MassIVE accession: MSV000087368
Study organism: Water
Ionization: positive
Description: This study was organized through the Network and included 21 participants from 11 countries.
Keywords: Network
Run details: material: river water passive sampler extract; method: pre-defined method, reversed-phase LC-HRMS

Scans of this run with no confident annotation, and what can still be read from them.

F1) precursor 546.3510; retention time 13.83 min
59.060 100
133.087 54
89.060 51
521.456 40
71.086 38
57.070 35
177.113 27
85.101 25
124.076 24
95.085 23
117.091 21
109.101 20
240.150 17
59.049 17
Small ions: 89.060 C4H9O2+, 85.101 C6H13+, 71.086 C5H11+, 59.060 C2H7N2+, 57.070 C4H9+. No confident formula. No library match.

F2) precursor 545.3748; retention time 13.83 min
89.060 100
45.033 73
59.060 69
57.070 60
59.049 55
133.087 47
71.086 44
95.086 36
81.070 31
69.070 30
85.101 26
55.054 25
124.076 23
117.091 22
Small ions: 89.060 C4H9O2+, 59.060 C2H7N2+, 59.049 C3H7O+, 57.070 C4H9+, 45.033 C2H5O+. No confident formula. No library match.

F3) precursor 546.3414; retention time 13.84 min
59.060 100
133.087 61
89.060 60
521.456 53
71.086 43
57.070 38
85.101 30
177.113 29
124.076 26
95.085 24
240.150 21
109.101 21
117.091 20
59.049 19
Small ions: 89.060 C4H9O2+, 85.101 C6H13+, 71.086 C5H11+, 59.060 C2H7N2+, 57.070 C4H9+. No confident formula. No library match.

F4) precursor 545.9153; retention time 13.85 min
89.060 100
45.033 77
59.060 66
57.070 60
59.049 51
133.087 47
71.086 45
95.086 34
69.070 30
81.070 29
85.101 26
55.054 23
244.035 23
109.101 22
Small ions: 89.060 C4H9O2+, 59.060 C2H7N2+, 59.049 C3H7O+, 57.070 C4H9+, 45.033 C2H5O+. No confident formula. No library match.

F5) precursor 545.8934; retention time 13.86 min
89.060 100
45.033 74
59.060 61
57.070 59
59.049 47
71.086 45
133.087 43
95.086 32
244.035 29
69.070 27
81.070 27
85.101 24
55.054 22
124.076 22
Small ions: 89.060 C4H9O2+, 59.060 C2H7N2+, 59.049 C3H7O+, 57.070 C4H9+, 45.033 C2H5O+. No confident formula. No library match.

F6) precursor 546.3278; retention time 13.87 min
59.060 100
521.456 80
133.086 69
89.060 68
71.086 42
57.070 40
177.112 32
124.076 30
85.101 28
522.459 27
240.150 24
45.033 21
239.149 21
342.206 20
Small ions: 124.076 C7H10NO+, 89.060 C4H9O2+, 71.086 C5H11+, 59.060 C2H7N2+, 57.070 C4H9+. No confident formula. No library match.

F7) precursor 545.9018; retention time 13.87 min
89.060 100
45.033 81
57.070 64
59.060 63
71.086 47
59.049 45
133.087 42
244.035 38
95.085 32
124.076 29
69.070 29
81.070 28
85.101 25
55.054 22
Small ions: 89.060 C4H9O2+, 71.086 C5H11+, 59.060 C2H7N2+, 57.070 C4H9+, 45.033 C2H5O+. No confident formula. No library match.

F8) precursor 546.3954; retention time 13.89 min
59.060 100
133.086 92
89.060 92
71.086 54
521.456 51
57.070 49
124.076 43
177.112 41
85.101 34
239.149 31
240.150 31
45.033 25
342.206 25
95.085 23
Small ions: 124.076 C7H10NO+, 89.060 C4H9O2+, 71.086 C5H11+, 59.060 C2H7N2+, 57.070 C4H9+. No confident formula. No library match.

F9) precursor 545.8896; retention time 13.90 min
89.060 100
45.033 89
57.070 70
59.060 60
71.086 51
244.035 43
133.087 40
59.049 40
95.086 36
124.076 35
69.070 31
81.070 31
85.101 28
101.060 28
Small ions: 89.060 C4H9O2+, 71.086 C5H11+, 59.060 C2H7N2+, 57.070 C4H9+, 45.033 C2H5O+. No confident formula. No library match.

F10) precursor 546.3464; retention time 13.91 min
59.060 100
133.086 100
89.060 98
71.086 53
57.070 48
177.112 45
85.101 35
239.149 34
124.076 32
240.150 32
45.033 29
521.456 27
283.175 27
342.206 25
Small ions: 89.060 C4H9O2+, 85.101 C6H13+, 71.086 C5H11+, 59.060 C2H7N2+, 57.070 C4H9+. No confident formula. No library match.

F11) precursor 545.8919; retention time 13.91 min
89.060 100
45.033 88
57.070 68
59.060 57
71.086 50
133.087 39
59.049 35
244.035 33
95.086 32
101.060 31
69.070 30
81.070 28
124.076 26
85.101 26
Small ions: 89.060 C4H9O2+, 71.086 C5H11+, 59.060 C2H7N2+, 57.070 C4H9+, 45.033 C2H5O+. No confident formula. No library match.

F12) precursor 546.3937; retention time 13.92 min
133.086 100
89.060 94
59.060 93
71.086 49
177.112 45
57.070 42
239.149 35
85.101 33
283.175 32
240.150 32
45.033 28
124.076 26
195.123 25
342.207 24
Small ions: 89.060 C4H9O2+, 85.101 C6H13+, 71.086 C5H11+, 59.060 C2H7N2+, 57.070 C4H9+. No confident formula. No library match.

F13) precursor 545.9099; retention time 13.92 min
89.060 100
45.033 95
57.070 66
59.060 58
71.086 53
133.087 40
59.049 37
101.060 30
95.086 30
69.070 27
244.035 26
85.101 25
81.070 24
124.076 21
Small ions: 89.060 C4H9O2+, 71.086 C5H11+, 59.060 C2H7N2+, 57.070 C4H9+, 45.033 C2H5O+. No confident formula. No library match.

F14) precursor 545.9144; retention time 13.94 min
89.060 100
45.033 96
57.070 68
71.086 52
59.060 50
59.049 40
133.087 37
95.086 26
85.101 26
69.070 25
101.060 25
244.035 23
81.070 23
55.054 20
Small ions: 89.060 C4H9O2+, 71.086 C5H11+, 59.060 C2H7N2+, 57.070 C4H9+, 45.033 C2H5O+. No confident formula. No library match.

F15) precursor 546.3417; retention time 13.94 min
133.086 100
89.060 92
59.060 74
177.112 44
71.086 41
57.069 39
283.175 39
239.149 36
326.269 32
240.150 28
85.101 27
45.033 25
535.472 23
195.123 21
Ion formula probably C31H48NO7+. The call may need more than this one scan.

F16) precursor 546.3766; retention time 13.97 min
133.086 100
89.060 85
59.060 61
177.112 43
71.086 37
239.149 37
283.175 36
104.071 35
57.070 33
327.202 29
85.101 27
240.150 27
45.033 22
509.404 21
Small ions: 104.071 C4H10NO2+, 89.060 C4H9O2+, 71.086 C5H11+, 59.060 C2H7N2+, 57.070 C4H9+. No confident formula. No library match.

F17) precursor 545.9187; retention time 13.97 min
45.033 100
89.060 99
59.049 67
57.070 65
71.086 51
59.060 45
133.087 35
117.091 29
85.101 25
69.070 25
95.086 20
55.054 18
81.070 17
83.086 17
Small ions: 89.060 C4H9O2+, 71.086 C5H11+, 59.049 C3H7O+, 57.070 C4H9+, 45.033 C2H5O+. No confident formula. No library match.

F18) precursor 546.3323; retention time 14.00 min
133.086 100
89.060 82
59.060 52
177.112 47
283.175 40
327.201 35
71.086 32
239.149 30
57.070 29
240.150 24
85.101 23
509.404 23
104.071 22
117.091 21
Small ions: 89.060 C4H9O2+, 85.101 C6H13+, 71.086 C5H11+, 59.060 C2H7N2+, 57.070 C4H9+. No confident formula. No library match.

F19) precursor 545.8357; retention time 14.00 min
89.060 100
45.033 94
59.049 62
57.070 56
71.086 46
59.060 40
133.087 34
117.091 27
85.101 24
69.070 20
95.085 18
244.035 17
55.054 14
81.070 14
Small ions: 89.060 C4H9O2+, 71.086 C5H11+, 59.049 C3H7O+, 57.070 C4H9+, 45.033 C2H5O+. No confident formula. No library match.

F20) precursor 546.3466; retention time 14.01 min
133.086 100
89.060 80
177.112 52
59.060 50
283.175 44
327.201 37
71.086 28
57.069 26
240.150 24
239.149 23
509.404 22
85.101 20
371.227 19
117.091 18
Small ions: 117.091 C6H13O2+, 89.060 C4H9O2+, 85.101 C6H13+, 71.086 C5H11+, 59.060 C2H7N2+. No confident formula. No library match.

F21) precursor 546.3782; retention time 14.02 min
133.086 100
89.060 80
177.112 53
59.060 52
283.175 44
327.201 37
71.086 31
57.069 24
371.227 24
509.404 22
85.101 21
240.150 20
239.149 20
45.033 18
Small ions: 89.060 C4H9O2+, 85.101 C6H13+, 71.086 C5H11+, 59.060 C2H7N2+, 57.069 C4H9+. No confident formula. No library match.

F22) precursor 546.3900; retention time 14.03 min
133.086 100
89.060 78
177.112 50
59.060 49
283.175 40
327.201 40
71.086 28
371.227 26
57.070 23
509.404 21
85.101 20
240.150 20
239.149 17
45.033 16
Small ions: 89.060 C4H9O2+, 85.101 C6H13+, 71.086 C5H11+, 59.060 C2H7N2+, 57.070 C4H9+. Ranked ion formulas (unconfirmed): C27H58NNaO6P+ 0.09. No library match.

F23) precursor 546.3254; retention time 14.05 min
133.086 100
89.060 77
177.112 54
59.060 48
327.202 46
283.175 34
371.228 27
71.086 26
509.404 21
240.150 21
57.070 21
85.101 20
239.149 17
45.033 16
Small ions: 89.060 C4H9O2+, 85.101 C6H13+, 71.086 C5H11+, 59.060 C2H7N2+, 57.070 C4H9+. Ranked ion formulas (unconfirmed): C27H48NO10+ 0.09. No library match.

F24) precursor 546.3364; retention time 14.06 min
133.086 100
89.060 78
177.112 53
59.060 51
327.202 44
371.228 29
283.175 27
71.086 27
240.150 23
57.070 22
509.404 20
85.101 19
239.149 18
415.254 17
Small ions: 89.060 C4H9O2+, 85.101 C6H13+, 71.086 C5H11+, 59.060 C2H7N2+, 57.070 C4H9+. No confident formula. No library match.

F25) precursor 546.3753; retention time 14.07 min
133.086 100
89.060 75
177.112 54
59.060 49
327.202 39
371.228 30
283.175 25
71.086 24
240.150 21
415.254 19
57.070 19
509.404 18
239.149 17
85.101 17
Small ions: 89.060 C4H9O2+, 85.101 C6H13+, 71.086 C5H11+, 59.060 C2H7N2+, 57.070 C4H9+. No confident formula. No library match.

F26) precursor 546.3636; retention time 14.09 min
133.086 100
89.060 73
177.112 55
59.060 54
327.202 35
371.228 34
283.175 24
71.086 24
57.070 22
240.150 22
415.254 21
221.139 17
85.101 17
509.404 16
Small ions: 89.060 C4H9O2+, 85.101 C6H13+, 71.086 C5H11+, 59.060 C2H7N2+, 57.070 C4H9+. No confident formula. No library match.

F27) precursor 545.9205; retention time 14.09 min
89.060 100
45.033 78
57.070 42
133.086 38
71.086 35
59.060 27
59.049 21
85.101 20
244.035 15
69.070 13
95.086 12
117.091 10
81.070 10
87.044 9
Small ions: 89.060 C4H9O2+, 71.086 C5H11+, 59.060 C2H7N2+, 57.070 C4H9+, 45.033 C2H5O+. No confident formula. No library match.

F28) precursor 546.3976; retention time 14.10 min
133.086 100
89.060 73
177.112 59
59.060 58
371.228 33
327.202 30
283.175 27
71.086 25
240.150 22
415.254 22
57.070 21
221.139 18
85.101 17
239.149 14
Small ions: 89.060 C4H9O2+, 85.101 C6H13+, 71.086 C5H11+, 59.060 C2H7N2+, 57.070 C4H9+. No confident formula. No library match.

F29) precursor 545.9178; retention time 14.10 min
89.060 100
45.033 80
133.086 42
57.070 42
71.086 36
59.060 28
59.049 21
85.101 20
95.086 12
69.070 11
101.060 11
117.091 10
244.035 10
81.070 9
Small ions: 89.060 C4H9O2+, 71.086 C5H11+, 59.060 C2H7N2+, 57.070 C4H9+, 45.033 C2H5O+. No confident formula. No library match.
